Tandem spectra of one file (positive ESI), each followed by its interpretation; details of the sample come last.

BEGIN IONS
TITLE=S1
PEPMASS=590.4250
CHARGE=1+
89.0597 100
133.0858 74
291.2314 47 C19H31O2+
121.0648 28 C8H9O+
247.2049 28 C17H27O+
165.0908 21 C10H13O2+
85.1013 20 C6H13+
573.3998 19 C31H57O9+
177.1121 19
87.0441 13 C4H7O2+
147.0803 11 C10H11O+
572.4661 10
447.2590 9 C22H39O9+
209.1175 8 C12H17O3+
149.0964 7 C10H13O+
131.0703 6 C6H11O3+
335.2558 6
163.1116 4
135.0806 4
119.0853 3
273.2219 3
193.1226 2
405.3653 2
347.0953 2
167.1059 2
221.1370 2
345.0583 2
249.0581 2
343.1624 2
212.8507 2
86.0417 2
95.0726 2
175.0968 2
177.1610 2
249.0835 1
112.8782 1
END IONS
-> [M+NH4]+ of C31H56O9; a weak lead is CCCCCCCCCc1ccc(OCCOCCOCCOCCOCCOCCOCCOCCO)cc1 or something close to it. Likely class: Phenol ethers. (p = 0.52). It comes off at 5.6 min.
Structure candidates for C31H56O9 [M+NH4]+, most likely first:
  CCCCCCCCCc1ccc(OCCOCCOCCOCCOCCOCCOCCOCCO)cc1, p=30%
  CCCCCCC(C)(C)c1ccc(OCCOCCOCCOCCOCCOCCOCCOCCO)cc1, p=20%
  something else, p=50%

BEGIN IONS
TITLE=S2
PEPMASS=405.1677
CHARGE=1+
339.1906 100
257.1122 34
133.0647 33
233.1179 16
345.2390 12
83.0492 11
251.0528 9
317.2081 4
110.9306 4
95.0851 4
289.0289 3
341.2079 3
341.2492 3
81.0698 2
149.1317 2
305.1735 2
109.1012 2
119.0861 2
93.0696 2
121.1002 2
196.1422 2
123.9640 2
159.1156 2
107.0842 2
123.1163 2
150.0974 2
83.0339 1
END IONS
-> Ion formula probably C23H26NaO5+. A better scan would help confirm this. It comes off at 5.6 min.

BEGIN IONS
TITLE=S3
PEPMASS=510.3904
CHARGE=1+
104.1069 100 C5H14NO+
510.3921 24 precursor
184.0733 14 C5H15NO4P+
86.0965 10 C5H12N+
124.9998 6 C2H6O4P+
END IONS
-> Probably LPC O-18:0, C26H56NO6P, as [M+H]+. (p = 0.76). It comes off at 5.7 min.

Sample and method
Sample origin: Homo sapiens
Instrument: Q Exactive
This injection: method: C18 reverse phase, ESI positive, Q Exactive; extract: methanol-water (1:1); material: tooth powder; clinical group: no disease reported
Title: phase2 1000 teeth
Keywords: Teeth, Stains
